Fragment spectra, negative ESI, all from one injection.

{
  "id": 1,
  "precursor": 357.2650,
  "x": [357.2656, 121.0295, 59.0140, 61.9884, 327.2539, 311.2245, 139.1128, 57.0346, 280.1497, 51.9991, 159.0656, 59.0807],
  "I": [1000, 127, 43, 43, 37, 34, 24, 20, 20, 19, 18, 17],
  "annotation": ["C20H37O5- precursor", "C7H5O2-", "C2H3O2-", "", "C19H35O4- (loss of CH2O)", "", "C9H15O-", "C3H5O-", "", "", "C7H11O4-", ""]
}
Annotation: Ion formula probably C20H37O5-. (p = 0.75). Collision energy 27.5.

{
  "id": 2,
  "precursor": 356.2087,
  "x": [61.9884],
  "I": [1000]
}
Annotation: Ion formula C18H30NO6-; adduct and structure open. (p = 0.90). Collision energy 27.5.

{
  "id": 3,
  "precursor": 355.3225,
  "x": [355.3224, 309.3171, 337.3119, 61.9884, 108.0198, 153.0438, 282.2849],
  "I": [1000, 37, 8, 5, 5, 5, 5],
  "annotation": ["C22H43O3- precursor", "C21H41O- (loss of CH2O2)", "C22H41O2- (loss of H2O)", "", "", "", ""]
}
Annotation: Ion formula probably C22H43O3-. Likely class: Fatty Acyls. (p = 0.84). Collision energy 27.5.

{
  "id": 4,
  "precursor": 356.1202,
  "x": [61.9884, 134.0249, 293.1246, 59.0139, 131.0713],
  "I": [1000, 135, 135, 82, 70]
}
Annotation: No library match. Candidate ion formulas, none certain: C12H22NO11-, score 0.82; C13H26NO6S2-, score 0.17. If C12H22NO11-: main product ions: 134.0249 C7H4NO2-, 131.0713 C6H11O3-, 59.0139 C2H3O2-. Collision energy 27.5.

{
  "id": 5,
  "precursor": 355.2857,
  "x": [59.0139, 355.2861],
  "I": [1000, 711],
  "annotation": ["C2H3O2-", "C21H39O4- precursor"]
}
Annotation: Ion C21H39O4-, likely [M-H]- of C21H40O4; structure open. (p = 0.73). Collision energy 27.5.
Chance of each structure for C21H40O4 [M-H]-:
Niphatenone B, CCCCCCCCCCCCC(=O)C=CCCCOCC(O)CO 0.09
Niphatenone A, CCCCCCCCCCCC=CC(=O)CCCCOCC(O)CO 0.03
something else 0.88

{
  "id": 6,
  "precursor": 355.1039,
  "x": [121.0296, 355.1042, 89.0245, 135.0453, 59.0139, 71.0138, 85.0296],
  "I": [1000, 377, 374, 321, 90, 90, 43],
  "annotation": ["C7H5O2-", "C16H19O9- precursor", "C3H5O3-", "C8H7O2-", "C2H3O2-", "C3H3O2-", "C4H5O2-"]
}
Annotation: Ion C16H19O9-, likely [M-H]- of C16H20O9; structure open. (p = 0.72). Collision energy 27.5.

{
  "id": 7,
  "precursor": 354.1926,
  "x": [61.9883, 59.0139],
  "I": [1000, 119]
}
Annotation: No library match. Candidate ion formulas, none certain: C18H28NO6-, score 0.84. Fragments with one fitting formula: 59.0139 C2H3O2-. Collision energy 27.5.

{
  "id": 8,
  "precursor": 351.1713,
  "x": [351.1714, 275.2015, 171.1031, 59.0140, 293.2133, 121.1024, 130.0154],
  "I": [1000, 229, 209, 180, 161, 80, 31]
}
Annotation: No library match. No formula scored well. Fragments with one fitting formula: 171.1031 C9H15O3-, 121.1024 C9H13-, 59.0140 C2H3O2-. Collision energy 27.5.

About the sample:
Source given for the study: Prunus persica
Mass spectrometer: Q Exactive
Data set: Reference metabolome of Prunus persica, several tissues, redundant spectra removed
